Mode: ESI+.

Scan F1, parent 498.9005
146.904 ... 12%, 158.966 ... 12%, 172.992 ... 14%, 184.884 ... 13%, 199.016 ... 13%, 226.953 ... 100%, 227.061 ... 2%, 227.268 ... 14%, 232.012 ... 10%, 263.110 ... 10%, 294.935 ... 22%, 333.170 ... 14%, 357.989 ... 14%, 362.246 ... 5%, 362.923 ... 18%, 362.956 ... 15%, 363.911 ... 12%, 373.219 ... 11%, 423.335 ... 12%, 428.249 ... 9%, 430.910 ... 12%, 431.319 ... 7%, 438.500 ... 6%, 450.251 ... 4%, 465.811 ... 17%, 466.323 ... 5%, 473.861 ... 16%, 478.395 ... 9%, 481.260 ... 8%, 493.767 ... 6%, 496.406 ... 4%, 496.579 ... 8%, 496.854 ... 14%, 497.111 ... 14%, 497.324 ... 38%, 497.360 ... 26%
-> Likely inorganic or metal-containing ion. This scan alone may not settle the call. Estimated probability 0.72. tR 9.3 min.

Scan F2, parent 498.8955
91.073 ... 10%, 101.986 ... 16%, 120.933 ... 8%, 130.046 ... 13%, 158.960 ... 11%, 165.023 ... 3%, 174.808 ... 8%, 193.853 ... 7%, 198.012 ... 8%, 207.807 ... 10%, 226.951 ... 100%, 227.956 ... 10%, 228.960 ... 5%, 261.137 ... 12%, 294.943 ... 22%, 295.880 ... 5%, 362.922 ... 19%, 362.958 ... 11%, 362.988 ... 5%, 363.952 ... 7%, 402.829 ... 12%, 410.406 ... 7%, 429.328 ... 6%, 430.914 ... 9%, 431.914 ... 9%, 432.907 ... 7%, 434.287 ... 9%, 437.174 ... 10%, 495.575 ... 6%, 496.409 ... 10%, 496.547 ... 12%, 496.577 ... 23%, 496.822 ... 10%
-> Likely inorganic or metal-containing ion. Estimated probability 0.65. tR 9.9 min.

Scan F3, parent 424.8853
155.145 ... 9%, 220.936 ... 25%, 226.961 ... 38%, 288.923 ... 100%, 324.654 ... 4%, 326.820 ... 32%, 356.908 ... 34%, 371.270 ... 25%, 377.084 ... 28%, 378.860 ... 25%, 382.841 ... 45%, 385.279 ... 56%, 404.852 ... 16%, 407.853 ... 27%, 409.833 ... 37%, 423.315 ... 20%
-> Likely inorganic or metal-containing ion. Estimated probability 0.65. tR 10.1 min.

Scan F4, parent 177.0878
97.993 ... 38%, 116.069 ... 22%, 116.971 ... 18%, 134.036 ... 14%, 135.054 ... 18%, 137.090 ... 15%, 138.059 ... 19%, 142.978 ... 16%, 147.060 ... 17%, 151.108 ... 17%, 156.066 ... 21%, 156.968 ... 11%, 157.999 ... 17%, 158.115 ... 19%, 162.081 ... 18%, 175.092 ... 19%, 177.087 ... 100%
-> The ion is C9H14NaO2+. Another ion of the same compound would help confirm this. Some main peaks are unassigned, so the spectrum may be mixed. tR 4.8 min.

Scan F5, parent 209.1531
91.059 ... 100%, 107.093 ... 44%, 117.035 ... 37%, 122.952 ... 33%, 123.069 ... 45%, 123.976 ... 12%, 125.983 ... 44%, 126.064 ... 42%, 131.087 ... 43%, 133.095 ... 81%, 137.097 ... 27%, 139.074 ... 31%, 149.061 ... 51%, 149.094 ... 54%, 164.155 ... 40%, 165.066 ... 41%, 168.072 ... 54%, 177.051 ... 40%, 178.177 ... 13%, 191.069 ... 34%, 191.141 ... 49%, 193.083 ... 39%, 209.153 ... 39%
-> Best ion formula, uncertain: C13H21O2+. Another ion of the same compound would help confirm this. Some main peaks are unassigned, so the spectrum may be mixed. tR 3.5 min.

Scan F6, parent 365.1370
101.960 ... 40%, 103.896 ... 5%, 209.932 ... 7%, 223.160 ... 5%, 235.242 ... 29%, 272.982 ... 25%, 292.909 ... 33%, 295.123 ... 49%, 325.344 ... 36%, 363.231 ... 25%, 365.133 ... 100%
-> Best ion formula, uncertain: C20H22NaO5+. Another ion of the same compound would help confirm this. Some main peaks are unassigned, so the spectrum may be mixed. tR 2.3 min.

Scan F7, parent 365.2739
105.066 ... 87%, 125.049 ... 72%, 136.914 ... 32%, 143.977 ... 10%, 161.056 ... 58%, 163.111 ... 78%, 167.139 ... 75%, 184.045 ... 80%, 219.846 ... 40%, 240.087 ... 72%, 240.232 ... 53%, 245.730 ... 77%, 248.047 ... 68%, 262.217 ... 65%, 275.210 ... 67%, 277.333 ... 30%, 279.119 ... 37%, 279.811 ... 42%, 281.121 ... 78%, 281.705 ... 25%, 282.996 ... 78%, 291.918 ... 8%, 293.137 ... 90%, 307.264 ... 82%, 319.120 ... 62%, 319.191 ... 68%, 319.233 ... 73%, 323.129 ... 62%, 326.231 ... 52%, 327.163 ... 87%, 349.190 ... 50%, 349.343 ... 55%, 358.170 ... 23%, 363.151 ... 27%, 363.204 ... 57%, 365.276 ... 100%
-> Best ion formula, uncertain: C19H38N2NaO3+. Another ion of the same compound would help confirm this. Some main peaks are unassigned, so the spectrum may be mixed. tR 5.1 min.

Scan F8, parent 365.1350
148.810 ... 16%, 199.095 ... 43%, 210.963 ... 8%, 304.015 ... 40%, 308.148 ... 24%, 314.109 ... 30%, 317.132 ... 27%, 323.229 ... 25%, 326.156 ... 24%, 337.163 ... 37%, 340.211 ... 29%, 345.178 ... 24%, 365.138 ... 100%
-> The ion is C20H22NaO5+. Another ion of the same compound would help confirm this. Some main peaks are unassigned, so the spectrum may be mixed. tR 2.7 min.

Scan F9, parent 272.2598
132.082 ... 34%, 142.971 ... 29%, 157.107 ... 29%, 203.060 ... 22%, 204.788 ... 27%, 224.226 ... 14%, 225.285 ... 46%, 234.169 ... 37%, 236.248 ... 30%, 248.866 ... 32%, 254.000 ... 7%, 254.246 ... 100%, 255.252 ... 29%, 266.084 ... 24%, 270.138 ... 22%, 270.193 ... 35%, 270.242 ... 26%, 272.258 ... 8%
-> The ion is C16H34NO2+. This scan alone may not settle the call. Some main peaks are unassigned, so the spectrum may be mixed. tR 5.3 min.

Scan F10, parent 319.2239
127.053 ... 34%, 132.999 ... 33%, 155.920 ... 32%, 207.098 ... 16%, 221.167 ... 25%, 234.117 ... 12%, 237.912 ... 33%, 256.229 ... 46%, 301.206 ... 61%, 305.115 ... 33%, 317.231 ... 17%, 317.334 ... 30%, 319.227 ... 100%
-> Best ion formula, uncertain: C18H32NaO3+. Another ion of the same compound would help confirm this. Some main peaks are unassigned, so the spectrum may be mixed. tR 6.3 min.

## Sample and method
Sample origin: Homo sapiens
Mass spectrometer: maXis
This injection: clinical group: healthy; method: electrospray ionization (positive), C18 reverse phase, maXis Impact; extract: ethanol-water (1:1); material: skin swab
Dataset: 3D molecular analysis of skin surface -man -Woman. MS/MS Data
